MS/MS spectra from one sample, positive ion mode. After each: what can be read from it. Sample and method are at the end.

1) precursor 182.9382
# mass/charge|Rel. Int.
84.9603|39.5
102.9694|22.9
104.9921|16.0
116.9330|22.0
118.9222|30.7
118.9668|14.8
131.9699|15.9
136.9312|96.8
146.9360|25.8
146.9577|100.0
Reads as inorganic or metal-containing ion. (p = 0.80). Observed at 1320 s.

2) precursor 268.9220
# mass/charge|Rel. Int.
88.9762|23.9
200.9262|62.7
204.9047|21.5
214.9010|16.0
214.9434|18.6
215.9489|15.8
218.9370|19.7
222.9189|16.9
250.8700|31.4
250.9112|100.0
Reads as inorganic or metal-containing ion. (p = 0.65). Observed at 1460 s.

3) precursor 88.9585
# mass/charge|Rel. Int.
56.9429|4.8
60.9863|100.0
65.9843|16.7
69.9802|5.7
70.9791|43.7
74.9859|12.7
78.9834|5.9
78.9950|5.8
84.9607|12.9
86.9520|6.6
Reads as inorganic or metal-containing ion. (p = 0.80). Observed at 1415 s.

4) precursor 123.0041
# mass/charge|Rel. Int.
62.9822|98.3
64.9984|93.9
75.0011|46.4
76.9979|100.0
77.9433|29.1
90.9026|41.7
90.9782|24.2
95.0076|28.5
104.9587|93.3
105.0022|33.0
Reads as inorganic or metal-containing ion. A better scan would help confirm this. (p = 0.73). Observed at 1451 s.

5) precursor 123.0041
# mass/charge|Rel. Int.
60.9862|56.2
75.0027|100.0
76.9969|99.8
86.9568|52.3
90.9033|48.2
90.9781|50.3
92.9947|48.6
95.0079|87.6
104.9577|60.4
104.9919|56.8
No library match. No confident formula. Neutral losses: CO to 95.0079, CH4O to 90.9781. Observed at 1421 s.

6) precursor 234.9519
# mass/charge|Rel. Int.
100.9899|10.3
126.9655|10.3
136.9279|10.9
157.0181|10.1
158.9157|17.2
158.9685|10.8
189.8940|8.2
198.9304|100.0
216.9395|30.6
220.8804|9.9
Tentative composition C4H4N4O2PS2+. (p = 0.55). Observed at 1376 s.

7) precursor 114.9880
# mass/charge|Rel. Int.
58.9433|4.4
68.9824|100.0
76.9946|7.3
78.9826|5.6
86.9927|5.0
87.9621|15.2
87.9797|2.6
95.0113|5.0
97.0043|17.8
Reads as inorganic or metal-containing ion. (p = 0.80). Observed at 1331 s.

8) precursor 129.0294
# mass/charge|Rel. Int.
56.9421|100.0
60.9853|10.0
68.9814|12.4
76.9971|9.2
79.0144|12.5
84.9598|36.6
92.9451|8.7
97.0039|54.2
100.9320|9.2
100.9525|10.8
Reads as inorganic or metal-containing ion. A better scan would help confirm this. (p = 0.74). Observed at 1396 s.

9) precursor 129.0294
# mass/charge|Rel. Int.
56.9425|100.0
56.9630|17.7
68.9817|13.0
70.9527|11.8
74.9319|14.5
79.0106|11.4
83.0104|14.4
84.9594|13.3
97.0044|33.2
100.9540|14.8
Reads as inorganic or metal-containing ion. A better scan would help confirm this. (p = 0.76). Observed at 1323 s.

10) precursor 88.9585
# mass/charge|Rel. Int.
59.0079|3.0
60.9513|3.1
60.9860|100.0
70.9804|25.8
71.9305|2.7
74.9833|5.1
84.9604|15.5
Reads as inorganic or metal-containing ion. (p = 0.80). Observed at 1464 s.

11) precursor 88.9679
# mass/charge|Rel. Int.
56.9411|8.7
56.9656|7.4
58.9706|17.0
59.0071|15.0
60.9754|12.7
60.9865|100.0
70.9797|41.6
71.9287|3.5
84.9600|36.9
Reads as inorganic or metal-containing ion. (p = 0.80). Observed at 1424 s.

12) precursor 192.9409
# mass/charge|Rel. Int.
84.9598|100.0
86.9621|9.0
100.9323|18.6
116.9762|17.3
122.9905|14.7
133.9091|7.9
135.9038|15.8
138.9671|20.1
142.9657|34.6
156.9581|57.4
Reads as inorganic or metal-containing ion. (p = 0.65). Observed at 1362 s.

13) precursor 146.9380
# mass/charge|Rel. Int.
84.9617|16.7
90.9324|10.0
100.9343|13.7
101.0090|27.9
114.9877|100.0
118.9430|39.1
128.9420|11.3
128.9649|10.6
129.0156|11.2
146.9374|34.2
Reads as inorganic or metal-containing ion. (p = 0.80). Observed at 1458 s.

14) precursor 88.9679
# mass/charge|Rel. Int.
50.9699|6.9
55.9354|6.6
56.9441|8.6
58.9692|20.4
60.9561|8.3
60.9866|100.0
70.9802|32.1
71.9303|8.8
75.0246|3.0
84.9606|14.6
Reads as inorganic or metal-containing ion. (p = 0.80). Observed at 1457 s.

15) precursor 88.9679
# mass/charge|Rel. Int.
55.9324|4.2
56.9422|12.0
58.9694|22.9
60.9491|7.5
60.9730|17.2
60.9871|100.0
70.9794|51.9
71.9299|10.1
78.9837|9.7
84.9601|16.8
Reads as inorganic or metal-containing ion. (p = 0.80). Observed at 1391 s.

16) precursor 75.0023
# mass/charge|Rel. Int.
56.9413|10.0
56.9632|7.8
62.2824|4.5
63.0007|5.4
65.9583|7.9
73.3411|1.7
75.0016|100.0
Reads as inorganic or metal-containing ion. (p = 0.80). Observed at 1323 s.

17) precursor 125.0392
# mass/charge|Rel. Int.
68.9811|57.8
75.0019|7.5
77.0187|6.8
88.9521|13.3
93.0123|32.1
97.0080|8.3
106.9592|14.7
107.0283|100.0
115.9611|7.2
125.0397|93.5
Probably not a sample metabolite as such: aluminium adduct ion, AlC2H10O4+. (p = 0.79). Observed at 1464 s.

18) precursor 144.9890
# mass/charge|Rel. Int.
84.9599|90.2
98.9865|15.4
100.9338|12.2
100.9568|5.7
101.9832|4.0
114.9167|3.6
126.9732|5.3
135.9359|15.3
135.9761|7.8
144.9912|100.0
Reads as inorganic or metal-containing ion. (p = 0.80). Observed at 1331 s.

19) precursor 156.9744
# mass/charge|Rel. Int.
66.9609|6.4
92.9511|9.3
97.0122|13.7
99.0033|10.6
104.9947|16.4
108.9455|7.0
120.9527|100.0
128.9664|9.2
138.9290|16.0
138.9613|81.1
Reads as inorganic or metal-containing ion. (p = 0.80). Observed at 1461 s.

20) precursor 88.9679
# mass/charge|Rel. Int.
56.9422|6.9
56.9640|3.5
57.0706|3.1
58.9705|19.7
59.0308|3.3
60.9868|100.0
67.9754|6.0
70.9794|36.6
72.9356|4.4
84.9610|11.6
Reads as inorganic or metal-containing ion. (p = 0.80). Observed at 1316 s.

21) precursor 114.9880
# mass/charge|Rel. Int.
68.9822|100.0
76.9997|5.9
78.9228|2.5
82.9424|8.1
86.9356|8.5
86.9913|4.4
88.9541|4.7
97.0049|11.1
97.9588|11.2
Reads as inorganic or metal-containing ion. (p = 0.80). Observed at 1424 s.

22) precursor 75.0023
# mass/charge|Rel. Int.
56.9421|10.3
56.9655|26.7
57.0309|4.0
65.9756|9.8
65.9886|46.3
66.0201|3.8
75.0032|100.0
Reads as inorganic or metal-containing ion. (p = 0.80). Observed at 1448 s.

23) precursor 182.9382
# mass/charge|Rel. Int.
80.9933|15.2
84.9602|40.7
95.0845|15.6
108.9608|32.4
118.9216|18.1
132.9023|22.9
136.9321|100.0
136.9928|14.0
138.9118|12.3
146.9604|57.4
Reads as inorganic or metal-containing ion. (p = 0.80). Observed at 1440 s.

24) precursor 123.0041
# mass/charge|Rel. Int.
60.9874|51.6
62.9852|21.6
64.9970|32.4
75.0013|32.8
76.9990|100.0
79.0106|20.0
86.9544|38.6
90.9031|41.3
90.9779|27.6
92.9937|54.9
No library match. No confident formula. Neutral losses: CH2O to 92.9937, CH4O to 90.9779, CH2O2 to 76.9990, CH4S to 75.0013. Observed at 1328 s.

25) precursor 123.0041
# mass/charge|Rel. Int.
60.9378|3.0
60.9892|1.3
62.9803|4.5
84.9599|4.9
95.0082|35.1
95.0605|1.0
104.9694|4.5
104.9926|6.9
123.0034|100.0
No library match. No confident formula. Neutral losses: H2O to 104.9926, CO to 95.0082. Observed at 1359 s.

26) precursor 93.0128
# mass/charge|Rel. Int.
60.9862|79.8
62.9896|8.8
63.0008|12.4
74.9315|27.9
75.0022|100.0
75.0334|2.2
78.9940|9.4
Ion CH5N2OS+, likely [M+H]+ of CH4N2OS; structure open. (p = 0.84). Observed at 1464 s.
Candidates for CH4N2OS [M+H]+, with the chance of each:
- 11% hydroxythiourea, NC(=S)NO
- 7% diazenyl-methyl-oxidosulfanium, C[S+]([O-])N=N
- 4% hydroxy (1E)-N-aminomethanimidothioate, NN=CSO
- 3% hydroxy carbamimidothioate, N=C(N)SO
- 3% methoxysulfanyldiazene, COSN=N
- 72% not listed

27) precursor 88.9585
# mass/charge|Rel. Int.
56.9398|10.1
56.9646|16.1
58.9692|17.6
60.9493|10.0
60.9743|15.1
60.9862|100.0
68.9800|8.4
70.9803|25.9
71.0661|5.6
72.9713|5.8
Reads as inorganic or metal-containing ion. (p = 0.80). Observed at 1369 s.

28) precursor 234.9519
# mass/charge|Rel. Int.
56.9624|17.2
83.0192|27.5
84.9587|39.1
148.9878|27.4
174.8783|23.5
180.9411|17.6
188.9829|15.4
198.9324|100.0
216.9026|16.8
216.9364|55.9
Reads as inorganic or metal-containing ion. (p = 0.65). Observed at 1337 s.

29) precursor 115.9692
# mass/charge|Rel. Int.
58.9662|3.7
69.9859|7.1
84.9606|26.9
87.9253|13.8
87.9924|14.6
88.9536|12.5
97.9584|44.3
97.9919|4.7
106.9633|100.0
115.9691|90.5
Reads as inorganic or metal-containing ion. (p = 0.80). Observed at 1382 s.

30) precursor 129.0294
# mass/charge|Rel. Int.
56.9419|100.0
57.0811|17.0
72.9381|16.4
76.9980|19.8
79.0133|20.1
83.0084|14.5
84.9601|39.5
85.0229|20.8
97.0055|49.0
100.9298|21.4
Reads as inorganic or metal-containing ion. A better scan would help confirm this. (p = 0.74). Observed at 1354 s.

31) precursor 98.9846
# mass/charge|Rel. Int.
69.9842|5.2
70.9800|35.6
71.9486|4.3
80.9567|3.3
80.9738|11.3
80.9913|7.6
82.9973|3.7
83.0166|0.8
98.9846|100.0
Reads as inorganic or metal-containing ion. (p = 0.80). Observed at 1438 s.

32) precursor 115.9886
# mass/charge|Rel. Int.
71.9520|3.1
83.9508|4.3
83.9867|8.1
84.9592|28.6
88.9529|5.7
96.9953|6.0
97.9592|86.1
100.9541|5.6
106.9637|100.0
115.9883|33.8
Reads as inorganic or metal-containing ion. (p = 0.80). Observed at 1356 s.

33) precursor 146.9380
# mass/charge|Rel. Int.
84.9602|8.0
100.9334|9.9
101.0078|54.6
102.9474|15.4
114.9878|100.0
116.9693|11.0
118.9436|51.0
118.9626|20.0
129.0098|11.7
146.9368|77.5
Reads as inorganic or metal-containing ion. (p = 0.80). Observed at 1418 s.

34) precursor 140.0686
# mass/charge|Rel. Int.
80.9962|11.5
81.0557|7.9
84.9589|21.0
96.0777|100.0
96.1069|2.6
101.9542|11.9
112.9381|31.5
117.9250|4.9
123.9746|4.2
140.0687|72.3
Tentative composition C5H11NNaO2+. A better scan would help confirm this. (p = 0.83). Observed at 1440 s.
Peak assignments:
- 140.0687 C5H11NNaO2+ (precursor)
- 96.0777 C4H11NNa+ (CO2 lost)

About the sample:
Species: Mus musculus
MS platform: 6545 Q-TOF LC/MS
Preparation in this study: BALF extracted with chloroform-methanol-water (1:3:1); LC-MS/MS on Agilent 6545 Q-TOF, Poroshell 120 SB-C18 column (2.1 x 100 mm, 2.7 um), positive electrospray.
Treatment: sham
Extract: chloroform-methanol-water (1:3:1)
Latitude and longitude as deposited: 40.00 N, 83.02 W
Material: bronchoalveolar lavage fluid
Health: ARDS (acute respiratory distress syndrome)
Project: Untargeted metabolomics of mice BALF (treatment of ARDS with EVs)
Keywords: BALF, Mouse, ARDS, Lung inflammation, Extracellular vesicles
